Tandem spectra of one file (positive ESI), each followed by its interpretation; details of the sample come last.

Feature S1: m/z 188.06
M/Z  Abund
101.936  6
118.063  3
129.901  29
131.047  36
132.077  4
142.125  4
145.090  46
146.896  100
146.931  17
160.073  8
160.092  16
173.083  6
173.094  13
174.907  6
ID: Reads as inorganic or metal-containing ion. This scan alone may not settle the call. Estimated probability 0.78. Eluted at 425 s.

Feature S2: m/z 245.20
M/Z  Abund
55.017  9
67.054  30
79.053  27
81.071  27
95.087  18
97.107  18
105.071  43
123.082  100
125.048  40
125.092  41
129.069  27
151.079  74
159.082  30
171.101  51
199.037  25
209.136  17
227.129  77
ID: Reads as inorganic or metal-containing ion. This scan alone may not settle the call. Estimated probability 0.78. The spectrum may be mixed. Eluted at 427 s.

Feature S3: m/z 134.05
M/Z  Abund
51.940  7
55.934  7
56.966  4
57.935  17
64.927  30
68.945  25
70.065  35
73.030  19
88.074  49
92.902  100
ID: Reads as inorganic or metal-containing ion. This scan alone may not settle the call. Estimated probability 0.78. Eluted at 425 s.

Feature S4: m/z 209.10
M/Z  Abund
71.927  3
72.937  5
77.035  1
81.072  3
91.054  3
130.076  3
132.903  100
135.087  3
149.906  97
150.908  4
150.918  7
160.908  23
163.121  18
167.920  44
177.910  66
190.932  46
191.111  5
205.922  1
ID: Reads as inorganic or metal-containing ion. Estimated probability 0.80. The spectrum may be mixed. Eluted at 427 s.

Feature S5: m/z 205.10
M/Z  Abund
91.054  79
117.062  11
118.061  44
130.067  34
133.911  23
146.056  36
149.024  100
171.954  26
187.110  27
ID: Reads as inorganic or metal-containing ion. This scan alone may not settle the call. Estimated probability 0.78. Eluted at 426 s.

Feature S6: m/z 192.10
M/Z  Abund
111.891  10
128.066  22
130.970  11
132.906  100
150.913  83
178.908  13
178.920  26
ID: Reads as inorganic or metal-containing ion. Estimated probability 0.80. Eluted at 426 s.

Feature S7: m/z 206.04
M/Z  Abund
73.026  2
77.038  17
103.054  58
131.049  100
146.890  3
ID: Reads as inorganic or metal-containing ion. This scan alone may not settle the call. Estimated probability 0.78. Eluted at 425 s.

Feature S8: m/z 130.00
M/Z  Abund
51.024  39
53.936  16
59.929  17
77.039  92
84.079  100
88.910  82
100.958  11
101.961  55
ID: Reads as inorganic or metal-containing ion. This scan alone may not settle the call. Estimated probability 0.78. Eluted at 427 s.

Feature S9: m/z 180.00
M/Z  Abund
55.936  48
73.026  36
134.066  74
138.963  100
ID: Reads as inorganic or metal-containing ion. This scan alone may not settle the call. Estimated probability 0.78. Eluted at 427 s.

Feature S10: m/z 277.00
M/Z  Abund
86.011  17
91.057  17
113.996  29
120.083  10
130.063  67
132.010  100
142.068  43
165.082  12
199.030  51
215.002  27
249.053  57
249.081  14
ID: Reads as inorganic or metal-containing ion. This scan alone may not settle the call. Estimated probability 0.78. Eluted at 426 s.

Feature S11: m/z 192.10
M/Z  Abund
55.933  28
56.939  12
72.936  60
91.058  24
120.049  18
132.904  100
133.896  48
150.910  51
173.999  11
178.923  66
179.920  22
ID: Reads as inorganic or metal-containing ion. Estimated probability 0.80. Eluted at 428 s.

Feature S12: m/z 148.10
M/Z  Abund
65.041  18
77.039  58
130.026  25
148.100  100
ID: Reads as inorganic or metal-containing ion. This scan alone may not settle the call. Estimated probability 0.73. Eluted at 428 s.

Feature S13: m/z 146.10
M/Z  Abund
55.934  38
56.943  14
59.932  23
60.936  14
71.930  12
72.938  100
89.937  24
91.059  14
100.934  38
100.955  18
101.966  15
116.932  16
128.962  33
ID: Reads as inorganic or metal-containing ion. Estimated probability 0.80. Eluted at 426 s.

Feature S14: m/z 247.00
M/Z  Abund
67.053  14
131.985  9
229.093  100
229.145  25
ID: Reads as inorganic or metal-containing ion. This scan alone may not settle the call. Estimated probability 0.78. Eluted at 427 s.

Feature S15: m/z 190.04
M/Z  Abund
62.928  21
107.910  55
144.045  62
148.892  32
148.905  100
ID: Reads as inorganic or metal-containing ion. This scan alone may not settle the call. Estimated probability 0.78. Eluted at 428 s.

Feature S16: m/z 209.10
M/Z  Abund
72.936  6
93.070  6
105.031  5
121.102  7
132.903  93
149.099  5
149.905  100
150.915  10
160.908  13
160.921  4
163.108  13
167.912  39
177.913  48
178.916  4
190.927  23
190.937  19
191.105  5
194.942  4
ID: Reads as inorganic or metal-containing ion. Estimated probability 0.80. Eluted at 424 s.

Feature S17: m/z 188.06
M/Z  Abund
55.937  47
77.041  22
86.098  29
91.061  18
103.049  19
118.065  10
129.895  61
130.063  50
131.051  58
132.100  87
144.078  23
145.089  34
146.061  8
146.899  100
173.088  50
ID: Reads as inorganic or metal-containing ion. This scan alone may not settle the call. Estimated probability 0.78. Eluted at 428 s.

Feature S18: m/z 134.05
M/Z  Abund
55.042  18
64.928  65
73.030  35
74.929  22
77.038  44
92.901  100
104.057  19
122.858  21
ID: Reads as inorganic or metal-containing ion. This scan alone may not settle the call. Estimated probability 0.78. Eluted at 428 s.

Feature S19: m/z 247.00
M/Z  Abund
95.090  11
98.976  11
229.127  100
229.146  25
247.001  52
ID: Reads as inorganic or metal-containing ion. This scan alone may not settle the call. Estimated probability 0.78. Eluted at 425 s.

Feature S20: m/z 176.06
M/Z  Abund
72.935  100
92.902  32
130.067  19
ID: Reads as inorganic or metal-containing ion. This scan alone may not settle the call. Estimated probability 0.78. Eluted at 425 s.

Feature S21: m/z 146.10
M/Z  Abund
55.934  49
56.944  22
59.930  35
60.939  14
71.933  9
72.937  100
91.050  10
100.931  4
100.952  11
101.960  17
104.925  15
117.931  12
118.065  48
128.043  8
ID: Reads as inorganic or metal-containing ion. Estimated probability 0.80. Eluted at 428 s.

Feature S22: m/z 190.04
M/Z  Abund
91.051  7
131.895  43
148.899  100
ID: Reads as inorganic or metal-containing ion. This scan alone may not settle the call. Estimated probability 0.78. Eluted at 425 s.

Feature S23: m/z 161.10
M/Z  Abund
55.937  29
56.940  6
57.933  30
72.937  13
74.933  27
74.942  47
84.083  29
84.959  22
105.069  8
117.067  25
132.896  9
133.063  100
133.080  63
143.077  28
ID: Reads as inorganic or metal-containing ion. This scan alone may not settle the call. Estimated probability 0.78. Eluted at 426 s.

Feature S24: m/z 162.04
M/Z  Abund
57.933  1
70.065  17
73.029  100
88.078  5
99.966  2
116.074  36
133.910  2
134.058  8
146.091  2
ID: By mass alone: 73.029 C3H5O2+. Formula: undetermined. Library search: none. Eluted at 428 s.

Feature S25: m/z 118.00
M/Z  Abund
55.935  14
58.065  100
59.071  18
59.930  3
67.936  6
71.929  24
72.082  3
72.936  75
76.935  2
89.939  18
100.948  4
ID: Reads as inorganic or metal-containing ion. Estimated probability 0.80. Eluted at 426 s.

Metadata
Organism: Mus musculus
Acquired on: ABI Sciex 5600 TripleTOF
Treatment: none (chow diet)
Material: serum
Genotype: Ahr heterozygous (Ahr+/-)
Project: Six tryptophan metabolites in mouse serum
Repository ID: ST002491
